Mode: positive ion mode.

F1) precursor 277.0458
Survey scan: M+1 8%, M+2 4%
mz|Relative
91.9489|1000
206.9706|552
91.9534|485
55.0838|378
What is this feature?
Reads as inorganic or metal-containing ion. Confidence 0.65. Retention 0.8 min. Collision energy 53.

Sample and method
Species: Rattus norvegicus
Acquired on: Thermo Q Exactive Orbitrap
Health: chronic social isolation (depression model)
Dose: 15 mg/kg/day
Material: serum
Treatment: fluoxetine
Time: 3 weeks treatment
Run details: group: Chronic social isolation
Title: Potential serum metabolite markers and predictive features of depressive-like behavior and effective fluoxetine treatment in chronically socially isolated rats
